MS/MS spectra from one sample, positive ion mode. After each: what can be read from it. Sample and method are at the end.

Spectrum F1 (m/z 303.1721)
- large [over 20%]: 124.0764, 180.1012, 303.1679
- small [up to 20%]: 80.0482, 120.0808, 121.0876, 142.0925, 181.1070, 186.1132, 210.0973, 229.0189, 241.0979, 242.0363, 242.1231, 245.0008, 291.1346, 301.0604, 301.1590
Likely formula C17H22N2O3 ([M+H]+, ion C17H23N2O3+). This scan alone may not settle the call. (p = 0.86). tR 3.3 min.
Peaks: 303.1679: C17H23N2O3+ precursor; 241.0979: C14H13N2O2+ loss of C3H10O; 186.1132: C9H16NO3+; 180.1012: C10H14NO2+; 124.0764: C7H10NO+; 120.0808: C8H10N+; 80.0482: C5H6N+

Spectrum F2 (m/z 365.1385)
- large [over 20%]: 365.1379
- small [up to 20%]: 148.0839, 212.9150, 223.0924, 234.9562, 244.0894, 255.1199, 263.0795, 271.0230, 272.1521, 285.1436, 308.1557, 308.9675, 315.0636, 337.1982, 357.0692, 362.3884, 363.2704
Best ion formula, uncertain: C20H22NaO5+. This ion alone may not settle the call. tR 3.3 min.

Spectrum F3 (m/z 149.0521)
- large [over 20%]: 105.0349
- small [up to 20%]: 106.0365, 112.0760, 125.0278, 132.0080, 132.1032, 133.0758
Unknown. tR 3.5 min.

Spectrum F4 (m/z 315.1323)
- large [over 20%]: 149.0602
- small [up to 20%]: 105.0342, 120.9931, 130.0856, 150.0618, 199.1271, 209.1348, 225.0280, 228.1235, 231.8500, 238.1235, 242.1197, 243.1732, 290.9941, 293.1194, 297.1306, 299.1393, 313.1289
Likely formula C17H18N2O4 ([M+H]+, ion C17H19N2O4+). This scan alone may not settle the call. (p = 0.79). tR 3.5 min.
Peaks: 149.0602: C9H9O2+; 105.0342: C7H5O+

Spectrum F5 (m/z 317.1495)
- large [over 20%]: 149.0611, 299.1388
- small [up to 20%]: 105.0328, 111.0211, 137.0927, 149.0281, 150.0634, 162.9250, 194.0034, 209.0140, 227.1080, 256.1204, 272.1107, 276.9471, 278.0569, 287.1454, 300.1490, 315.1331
Likely formula C17H20N2O4 ([M+H]+, ion C17H21N2O4+). (p = 0.82). tR 3.7 min.
Peaks: 299.1388: C17H19N2O3+ loss of H2O; 149.0611: C9H9O2+; 105.0328: C7H5O+

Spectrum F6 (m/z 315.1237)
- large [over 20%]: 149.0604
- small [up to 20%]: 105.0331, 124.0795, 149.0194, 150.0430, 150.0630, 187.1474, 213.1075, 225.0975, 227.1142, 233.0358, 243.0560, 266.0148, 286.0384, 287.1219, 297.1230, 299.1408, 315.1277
Likely formula C18H18O5 ([M+H]+, ion C18H19O5+). (p = 0.80). tR 3.8 min.
Chance of each structure for C18H18O5 [M+H]+: Diethylene glycol dibenzoate, O=C(OCCOCCOC(=O)c1ccccc1)c1ccccc1 0.44; other 0.56
Peaks: 149.0604: C9H9O2+; 105.0331: C7H5O+

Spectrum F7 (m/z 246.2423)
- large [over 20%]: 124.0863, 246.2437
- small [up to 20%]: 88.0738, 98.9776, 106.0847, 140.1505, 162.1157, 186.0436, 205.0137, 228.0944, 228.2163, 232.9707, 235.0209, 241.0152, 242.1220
Best ion formula, uncertain: C14H32NO2+. tR 3.9 min.

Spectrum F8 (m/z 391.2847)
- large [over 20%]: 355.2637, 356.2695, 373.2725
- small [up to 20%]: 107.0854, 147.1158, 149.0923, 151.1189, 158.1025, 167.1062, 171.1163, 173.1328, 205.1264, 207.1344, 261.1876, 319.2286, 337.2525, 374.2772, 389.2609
Likely cholic acid, CC(CCC(=O)O)C1CCC2C3C(O)CC4CC(O)CCC4(C)C3CC(O)C12C or a close isomer (C24H40O5, [M+H-H2O]+). (p = 0.73). tR 3.9 min.
Chance of each structure: cholic acid, CC(CCC(=O)O)C1CCC2C3C(O)CC4CC(O)CCC4(C)C3CC(O)C12C as [M+H-H2O]+ 0.35; CC(CCC(=O)O)C1CCC2C3CCC4CC(O)CCC4(C)C34OC4CC12C as [M+H]+ 0.04; 3beta-Hydroxy-11-oxo-5beta-cholan-24-oic Acid, CC(CCC(=O)O)C1CCC2C3CCC4CC(O)CCC4(C)C3C(=O)CC12C as [M+H]+ 0.04; CC(CCC(=O)O)C1CCC2C3C(O)CC4CC(O)CCC4(C)C3C(O)CC12C as [M+H-H2O]+ 0.04; 3alpha,12alpha,15alpha-Trihydroxy-5beta-cholan-24-oic Acid, CC(CCC(=O)O)C1CC(O)C2C3CCC4CC(O)CCC4(C)C3CC(O)C12C as [M+H-H2O]+ 0.04; other 0.49
Peaks: 373.2725: C24H37O3+ loss of H2O; 355.2637: C24H35O2+ loss of 2 H2O; 337.2525: C24H33O+ loss of 3 H2O; 173.1328: C13H17+; 171.1163: C13H15+; 167.1062: C10H15O2+; 107.0854: C8H11+

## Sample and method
Source: Homo sapiens
Mass spectrometer: impact
Study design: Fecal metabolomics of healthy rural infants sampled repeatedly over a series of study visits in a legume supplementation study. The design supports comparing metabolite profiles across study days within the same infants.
This injection: time: day 0; extract: ethanol-water (9:1); method: C18 reverse phase, ESI positive, Maxis Impact HD; material: feces; clinical group: healthy
Title: Malawi Legume Study
Repository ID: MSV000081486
